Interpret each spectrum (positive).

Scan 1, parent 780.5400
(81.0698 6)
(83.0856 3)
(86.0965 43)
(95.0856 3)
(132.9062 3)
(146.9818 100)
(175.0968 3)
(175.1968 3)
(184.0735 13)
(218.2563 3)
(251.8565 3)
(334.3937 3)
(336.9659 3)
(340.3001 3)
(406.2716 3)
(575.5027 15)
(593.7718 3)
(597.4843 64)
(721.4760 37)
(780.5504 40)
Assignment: By mass alone: 86.0965 C5H12N+, 81.0698 C6H9+. No confident formula. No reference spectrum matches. Retention time: 4.9 min.

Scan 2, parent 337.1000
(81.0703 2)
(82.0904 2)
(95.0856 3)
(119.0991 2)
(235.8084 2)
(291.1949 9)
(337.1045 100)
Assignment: By mass alone: 95.0856 C7H11+, 81.0703 C6H9+. No confident formula. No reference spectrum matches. Retention time: 5.0 min.

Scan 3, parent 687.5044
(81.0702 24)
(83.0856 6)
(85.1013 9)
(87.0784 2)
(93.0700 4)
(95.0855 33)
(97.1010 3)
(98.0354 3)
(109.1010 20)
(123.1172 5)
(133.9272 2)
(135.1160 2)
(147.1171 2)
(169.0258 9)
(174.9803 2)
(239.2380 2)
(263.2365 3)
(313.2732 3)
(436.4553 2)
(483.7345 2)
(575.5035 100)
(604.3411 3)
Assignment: Formula candidates: C38H71O10+ 0.61; C37H72N2O7P+ 0.10. If right, neutral C38H70O10, [M+H]+. If C38H71O10+: fragment formulas: 575.5035 C37H67O4+, 123.1172 C9H15+, 109.1010 C8H13+, 95.0855 C7H11+, 85.1013 C6H13+, 83.0856 C6H11+, 81.0702 C6H9+. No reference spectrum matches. Retention time: 5.4 min.

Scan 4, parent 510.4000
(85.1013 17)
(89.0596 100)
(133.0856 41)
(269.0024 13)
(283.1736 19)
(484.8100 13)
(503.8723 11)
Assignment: C26H56NO8+; most likely C26H52O8 as [M+NH4]+. No structure assigned. Confidence 0.71. Retention time: 5.7 min.
Fragment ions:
283.1736 C12H27O7+
133.0856 C6H13O3+
89.0596 C4H9O2+
85.1013 C6H13+

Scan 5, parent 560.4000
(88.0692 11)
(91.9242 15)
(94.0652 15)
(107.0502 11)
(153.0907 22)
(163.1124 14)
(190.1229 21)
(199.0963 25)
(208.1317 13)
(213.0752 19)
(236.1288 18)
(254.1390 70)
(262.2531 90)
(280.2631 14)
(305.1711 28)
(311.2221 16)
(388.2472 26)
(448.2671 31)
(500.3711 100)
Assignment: By mass alone: 163.1124 C11H15O+, 94.0652 C6H8N+. No confident formula. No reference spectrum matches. Retention time: 5.9 min.

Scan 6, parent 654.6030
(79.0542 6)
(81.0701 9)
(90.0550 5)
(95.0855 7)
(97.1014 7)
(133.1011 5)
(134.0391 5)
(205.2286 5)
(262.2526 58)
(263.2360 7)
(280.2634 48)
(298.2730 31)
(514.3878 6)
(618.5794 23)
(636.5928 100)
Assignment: A weak lead: Cer 40:1;O4, C40H79NO5, [M+H]+. Confidence 0.65. Retention time: 7.1 min.
Fragment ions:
636.5928 C40H78NO4+ (H2O lost)
618.5794 C40H76NO3+ (2 H2O lost)
298.2730 C18H36NO2+
280.2634 C18H34NO+
263.2360 C18H31O+
262.2526 C18H32N+
133.1011 C10H13+
97.1014 C7H13+
95.0855 C7H11+
90.0550 C3H8NO2+
81.0701 C6H9+
79.0542 C6H7+

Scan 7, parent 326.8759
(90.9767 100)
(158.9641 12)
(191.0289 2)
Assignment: Probably not a sample metabolite as such: salt cluster ion, C2H4O4Cl2F3Na3K+. Confidence 0.96. Retention time: 7.6 min.

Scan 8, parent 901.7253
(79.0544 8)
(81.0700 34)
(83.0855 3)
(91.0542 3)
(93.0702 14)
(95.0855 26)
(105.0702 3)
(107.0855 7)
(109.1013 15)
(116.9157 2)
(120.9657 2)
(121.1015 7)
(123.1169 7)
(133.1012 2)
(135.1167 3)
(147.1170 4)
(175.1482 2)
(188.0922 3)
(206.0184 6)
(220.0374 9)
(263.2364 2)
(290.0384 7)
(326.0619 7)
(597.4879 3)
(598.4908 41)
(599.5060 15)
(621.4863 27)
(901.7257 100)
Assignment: Best ion formula, uncertain: C57H98NaO6+. Retention time: 7.7 min.
Fragment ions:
901.7257 precursor
599.5060 C39H67O4+
598.4908 C37H67NaO4+•
263.2364 C18H31O+
220.0374 C11H8O5+•
206.0184 C8H7NaO5+•
175.1482 C13H19+
147.1170 C11H15+
135.1167 C10H15+
133.1012 C10H13+
123.1169 C9H15+
121.1015 C9H13+
109.1013 C8H13+
107.0855 C8H11+
105.0702 C8H9+
95.0855 C7H11+
93.0702 C7H9+
91.0542 C7H7+
83.0855 C6H11+
81.0700 C6H9+
79.0544 C6H7+

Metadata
Acquired on: Q-Exactive
Run type: blank
Study: Corn Time Laps II
